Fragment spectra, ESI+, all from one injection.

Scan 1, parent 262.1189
84.045 / 8 (C4H6NO+); 86.097 / 100 (C5H12N+); 130.065 / 6 (C9H8N+); 132.081 / 10 (C9H10N+); 132.102 / 14; 144.081 / 27 (C10H10N+); 150.058 / 12; 159.092 / 29 (C10H11N2+); 170.060 / 13 (C11H8NO+); 188.071 / 4 (C11H10NO2+)
203.082 / 7 (C11H11N2O2+); 245.092 / 35 (C13H13N2O3+); 246.095 / 5
Result: Likely Trp-gly, NC(Cc1c[nH]c2ccccc12)C(=O)NCC(=O)O or a close isomer (C13H15N3O3, [M+H]+). Class: Carboxylic acids and derivatives. Observed at 1.1 min.
Structure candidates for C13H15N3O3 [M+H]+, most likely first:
  Trp-gly, NC(Cc1c[nH]c2ccccc12)C(=O)NCC(=O)O (78%)
  other (22%)

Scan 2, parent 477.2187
70.065 / 15 (C4H8N+); 72.081 / 29 (C4H10N+); 74.060 / 77 (C3H8NO+); 84.045 / 37 (C4H6NO+); 86.097 / 75 (C5H12N+); 101.071 / 28 (C4H9N2O+); 102.055 / 35 (C4H8NO2+); 132.102 / 48 (C6H14NO2+); 140.071 / 43 (C7H10NO2+); 159.076 / 17 (C6H11N2O3+)
168.065 / 23 (C8H10NO3+); 185.092 / 33 (C8H13N2O3+); 199.072 / 12 (C8H11N2O4+); 201.123 / 33 (C9H17N2O3+); 203.103 / 100 (C8H15N2O4+); 216.099 / 16 (C8H14N3O4+); 231.097 / 62 (C9H15N2O5+); 233.150 / 15 (C10H21N2O4+); 243.134 / 16 (C11H19N2O4+); 247.129 / 37 (C10H19N2O5+)
329.147 / 13; 346.123 / 23 (C13H20N3O8+)
Result: Ion C19H33N4O10+, likely [M+H]+ of C19H32N4O10; structure open. Observed at 1.2 min.

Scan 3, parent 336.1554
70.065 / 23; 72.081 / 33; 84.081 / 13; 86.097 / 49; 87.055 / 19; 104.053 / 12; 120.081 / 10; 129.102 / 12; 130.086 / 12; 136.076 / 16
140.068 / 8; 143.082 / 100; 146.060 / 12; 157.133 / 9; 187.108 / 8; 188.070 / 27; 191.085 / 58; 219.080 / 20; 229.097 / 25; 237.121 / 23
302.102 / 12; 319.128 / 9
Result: Tentative formulas, best first: C16H22N3O5+ 0.81. If right, neutral C16H21N3O5, [M+H]+. If C16H22N3O5+: fragment formulas: 319.128 C16H19N2O5+, 229.097 C13H13N2O2+, 191.085 C15H11+, 188.070 C11H10NO2+, 187.108 C8H15N2O3+, 157.133 C8H17N2O+, 146.060 C9H8NO+, 143.082 C6H11N2O2+, 136.076 C8H10NO+, 130.086 C6H12NO2+, 87.055 C3H7N2O+, 86.097 C5H12N+, 84.081 C5H10N+, 72.081 C4H10N+, 70.065 C4H8N+. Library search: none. Observed at 1.2 min.

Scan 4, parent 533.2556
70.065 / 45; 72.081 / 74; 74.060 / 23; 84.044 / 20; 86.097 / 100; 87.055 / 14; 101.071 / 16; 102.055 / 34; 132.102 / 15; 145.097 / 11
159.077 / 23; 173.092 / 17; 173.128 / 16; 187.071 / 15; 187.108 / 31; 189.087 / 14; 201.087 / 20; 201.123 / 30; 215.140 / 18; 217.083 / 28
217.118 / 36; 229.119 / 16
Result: Small ions: 173.092 C7H13N2O3+, 145.097 C6H13N2O2+, 102.055 C4H8NO2+, 101.071 C4H9N2O+, 87.055 C3H7N2O+, 86.097 C5H12N+, 84.044 C4H6NO+, 74.060 C3H8NO+, 72.081 C4H10N+, 70.065 C4H8N+. Commonly read as 86.097 (leucine or isoleucine immonium), 84.044 (glutamate or glutamine fragment), 70.065 (proline immonium), though other structures fit. Tentative formulas, best first: C20H41N2O14+ 0.16. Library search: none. Observed at 1.2 min.

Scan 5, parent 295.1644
84.045 / 8 (C4H6NO+); 86.097 / 100 (C5H12N+); 87.100 / 5; 120.081 / 18; 136.076 / 7 (C8H10NO+); 165.055 / 5 (C9H9O3+); 166.086 / 17 (C9H12NO2+); 182.081 / 11 (C9H12NO3+); 231.113 / 10 (C13H15N2O2+); 277.118 / 7
Result: Tentatively H-Leu-Tyr-OH, CC(C)CC(N)C(=O)NC(Cc1ccc(O)cc1)C(=O)O or a related isomer (C15H22N2O4, [M+H]+). Class: Carboxylic acids and derivatives. Observed at 1.2 min.
Structure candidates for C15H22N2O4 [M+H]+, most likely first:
  H-Leu-Tyr-OH, CC(C)CC(N)C(=O)NC(Cc1ccc(O)cc1)C(=O)O (56%)
  Ile-Tyr, CCC(C)C(N)C(=O)NC(Cc1ccc(O)cc1)C(=O)O (11%)
  other (33%)

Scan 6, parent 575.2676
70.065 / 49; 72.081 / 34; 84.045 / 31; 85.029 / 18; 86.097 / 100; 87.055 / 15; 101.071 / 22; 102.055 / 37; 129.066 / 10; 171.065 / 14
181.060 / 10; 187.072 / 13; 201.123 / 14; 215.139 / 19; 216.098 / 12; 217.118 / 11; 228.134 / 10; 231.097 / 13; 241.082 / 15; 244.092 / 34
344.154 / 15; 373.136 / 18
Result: Small ions: 129.066 C5H9N2O2+, 102.055 C4H8NO2+, 101.071 C4H9N2O+, 87.055 C3H7N2O+, 86.097 C5H12N+, 85.029 C4H5O2+, 84.045 C4H6NO+, 72.081 C4H10N+, 70.065 C4H8N+. Commonly read as 86.097 (leucine or isoleucine immonium), 84.045 (glutamate or glutamine fragment), 70.065 (proline immonium), though other structures fit. No confident formula. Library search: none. Observed at 1.2 min.

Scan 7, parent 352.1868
70.065 / 9 (C4H8N+); 72.081 / 67 (C4H10N+); 84.044 / 7 (C4H6NO+); 86.097 / 19 (C5H12N+); 120.081 / 100; 121.084 / 9; 136.076 / 24 (C8H10NO+); 143.118 / 65 (C7H15N2O+); 162.055 / 18 (C9H8NO2+); 165.055 / 11 (C9H9O3+)
166.086 / 7 (C9H12NO2+); 171.113 / 29 (C8H15N2O2+); 175.087 / 10 (C10H11N2O+); 182.081 / 26 (C9H12NO3+); 195.074 / 10; 217.098 / 12 (C12H13N2O2+); 235.108 / 46 (C12H15N2O3+); 236.111 / 6; 240.096 / 13; 263.103 / 13 (C13H15N2O4+)
308.157 / 11; 352.185 / 9 (C17H26N3O5+ precursor)
Result: Ion C17H26N3O5+, likely [M+H]+ of C17H25N3O5; structure open. Observed at 1.2 min.

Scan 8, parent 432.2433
70.065 / 20 (C4H8N+); 72.081 / 69 (C4H10N+); 74.060 / 10 (C3H8NO+); 84.045 / 10 (C4H6NO+); 86.097 / 100 (C5H12N+); 102.055 / 20 (C4H8NO2+); 132.102 / 23 (C6H14NO2+); 143.118 / 9 (C7H15N2O+); 159.077 / 11 (C6H11N2O3+); 173.056 / 11 (C6H9N2O4+)
173.129 / 12 (C8H17N2O2+); 185.056 / 9 (C7H9N2O4+); 187.108 / 23 (C8H15N2O3+); 189.087 / 10 (C7H13N2O4+); 189.123 / 10 (C8H17N2O3+); 201.123 / 18 (C9H17N2O3+); 215.102 / 13 (C9H15N2O4+); 216.098 / 13 (C8H14N3O4+); 217.082 / 22 (C8H13N2O5+); 217.155 / 13 (C10H21N2O3+)
219.133 / 9 (C9H19N2O4+); 231.061 / 10 (C8H11N2O6+)
Result: Ion C18H34N5O7+, likely [M+H]+ of C18H33N5O7; structure open. This scan alone may not settle the call. Observed at 1.2 min.

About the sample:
Organism or sample type: Mus musculus
MS platform: Q Exactive
Study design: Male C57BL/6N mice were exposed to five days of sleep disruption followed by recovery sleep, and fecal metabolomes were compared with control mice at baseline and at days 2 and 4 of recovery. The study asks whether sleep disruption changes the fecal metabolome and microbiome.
Strain: C57BL/6N
Material: feces
Method: C18 UHPLC, Q Exactive, positive mode
Data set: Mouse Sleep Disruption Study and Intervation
Tags: Sleep Disruption
